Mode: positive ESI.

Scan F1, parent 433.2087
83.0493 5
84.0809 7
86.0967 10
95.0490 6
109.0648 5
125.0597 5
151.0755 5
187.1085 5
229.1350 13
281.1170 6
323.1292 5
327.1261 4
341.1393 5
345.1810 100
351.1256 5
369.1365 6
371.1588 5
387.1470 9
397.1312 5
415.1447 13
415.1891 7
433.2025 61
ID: By mass alone: 125.0597 C7H9O2+, 109.0648 C7H9O+, 95.0490 C6H7O+, 86.0967 C5H12N+, 84.0809 C5H10N+, 83.0493 C5H7O+. Observed at 237 s.

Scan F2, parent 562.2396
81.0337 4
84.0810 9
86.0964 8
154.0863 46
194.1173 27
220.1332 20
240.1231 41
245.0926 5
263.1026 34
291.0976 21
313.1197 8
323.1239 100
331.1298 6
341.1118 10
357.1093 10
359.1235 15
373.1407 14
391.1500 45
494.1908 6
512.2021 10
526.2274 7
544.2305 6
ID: By mass alone: 154.0863 C8H12NO2+, 86.0964 C5H12N+, 84.0810 C5H10N+. Observed at 240 s.

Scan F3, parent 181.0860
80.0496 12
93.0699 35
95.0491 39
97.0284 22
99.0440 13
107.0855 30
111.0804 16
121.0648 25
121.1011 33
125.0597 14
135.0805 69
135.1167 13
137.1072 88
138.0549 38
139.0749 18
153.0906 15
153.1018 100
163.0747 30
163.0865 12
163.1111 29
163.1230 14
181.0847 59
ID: Composition C10H13O3+; not identified further. Estimated probability 0.99. Observed at 242 s.
Assigned peaks: 181.0847 = precursor | 163.0747 = C10H11O2+ | 153.0906 = C9H13O2+ | 139.0749 = C8H11O2+ | 135.0805 = C9H11O+ | 125.0597 = C7H9O2+ | 121.0648 = C8H9O+ | 111.0804 = C7H11O+ | 107.0855 = C8H11+ | 99.0440 = C5H7O2+ | 97.0284 = C5H5O2+ | 95.0491 = C6H7O+ | 93.0699 = C7H9+

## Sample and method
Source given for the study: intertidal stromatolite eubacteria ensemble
Instrument: Q Exactive
Preparation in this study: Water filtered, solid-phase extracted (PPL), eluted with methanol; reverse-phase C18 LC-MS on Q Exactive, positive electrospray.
Material: pool water (dissolved organic matter)
Extract: methanol (100%)
Site: S10
Setting: stromatolite barrage pool
Method: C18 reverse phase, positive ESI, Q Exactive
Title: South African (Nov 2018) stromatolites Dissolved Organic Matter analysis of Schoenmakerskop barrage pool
